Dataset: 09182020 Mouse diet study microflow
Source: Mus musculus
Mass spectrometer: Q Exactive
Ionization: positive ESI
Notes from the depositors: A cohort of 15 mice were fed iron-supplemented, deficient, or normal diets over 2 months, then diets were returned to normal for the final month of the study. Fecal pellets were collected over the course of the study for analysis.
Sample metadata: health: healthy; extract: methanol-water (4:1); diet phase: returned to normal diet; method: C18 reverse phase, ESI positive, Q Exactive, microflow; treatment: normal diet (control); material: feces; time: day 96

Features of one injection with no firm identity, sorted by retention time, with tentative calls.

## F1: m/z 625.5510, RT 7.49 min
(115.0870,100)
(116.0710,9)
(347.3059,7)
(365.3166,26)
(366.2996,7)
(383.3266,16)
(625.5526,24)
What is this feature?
Likely formula C37H72N2O5 ([M+H]+, ion C37H73N2O5+). (p = 0.98).
Candidates for C37H72N2O5 [M+H]+, with the chance of each: Ornithine-containing lipid, CC(C)CCCCCCCCCCCC(=O)OC(CCCCCCCCCCCC(C)C)CC(=O)NC(CCCN)C(=O)O (14%); CCCCCCCCCCCCCCCC(=O)OC(CCCCCCCC)CCCCCCC(=O)NC(CCCN)C(=O)O (4%); something else (82%)
Assigned peaks: 625.5526 = C37H73N2O5+ (precursor); 383.3266 = C22H43N2O3+; 365.3166 = C22H41N2O2+; 116.0710 = C5H10NO2+; 115.0870 = C5H11N2O+

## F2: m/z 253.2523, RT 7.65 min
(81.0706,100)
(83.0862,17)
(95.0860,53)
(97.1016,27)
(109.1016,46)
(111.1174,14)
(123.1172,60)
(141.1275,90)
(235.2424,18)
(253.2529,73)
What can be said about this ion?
Likely formula C17H32O ([M+H]+, ion C17H33O+). (p = 0.90).
Assigned peaks: 253.2529 = C17H33O+ (precursor); 235.2424 = C17H31+ loss of H2O; 141.1275 = C9H17O+; 123.1172 = C9H15+; 111.1174 = C8H15+; 109.1016 = C8H13+; 97.1016 = C7H13+; 95.0860 = C7H11+; 83.0862 = C6H11+; 81.0706 = C6H9+

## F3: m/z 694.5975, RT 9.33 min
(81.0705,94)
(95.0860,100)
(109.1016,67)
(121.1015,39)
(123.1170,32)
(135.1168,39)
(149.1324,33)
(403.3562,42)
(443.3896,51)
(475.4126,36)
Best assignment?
Tentative composition C42H80NO6+.
Assigned peaks: 149.1324 = C11H17+; 135.1168 = C10H15+; 123.1170 = C9H15+; 121.1015 = C9H13+; 109.1016 = C8H13+; 95.0860 = C7H11+; 81.0705 = C6H9+

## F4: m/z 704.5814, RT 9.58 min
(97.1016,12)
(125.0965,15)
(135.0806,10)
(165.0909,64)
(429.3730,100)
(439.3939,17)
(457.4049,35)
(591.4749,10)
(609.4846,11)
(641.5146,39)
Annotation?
Likely formula C43H74O6 ([M+NH4]+, ion C43H78NO6+). (p = 0.77).
Assigned peaks: 641.5146 = C41H69O5+ loss of C2H9NO; 457.4049 = C31H53O2+; 439.3939 = C31H51O+; 429.3730 = C29H49O2+; 165.0909 = C10H13O2+; 135.0806 = C9H11O+; 125.0965 = C8H13O+; 97.1016 = C7H13+

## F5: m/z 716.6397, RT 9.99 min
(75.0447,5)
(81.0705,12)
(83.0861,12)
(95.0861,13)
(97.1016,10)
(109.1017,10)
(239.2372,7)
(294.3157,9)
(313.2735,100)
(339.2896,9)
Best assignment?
Tentative composition C42H86NO7+. (p = 0.59).
Assigned peaks: 339.2896 = C21H39O3+; 313.2735 = C19H37O3+; 294.3157 = C20H40N+; 239.2372 = C16H31O+; 109.1017 = C8H13+; 97.1016 = C7H13+; 95.0861 = C7H11+; 83.0861 = C6H11+; 81.0705 = C6H9+; 75.0447 = C3H7O2+

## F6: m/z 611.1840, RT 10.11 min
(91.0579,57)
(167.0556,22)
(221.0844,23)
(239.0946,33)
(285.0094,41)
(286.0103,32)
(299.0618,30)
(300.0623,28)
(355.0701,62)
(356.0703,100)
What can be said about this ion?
No annotation.
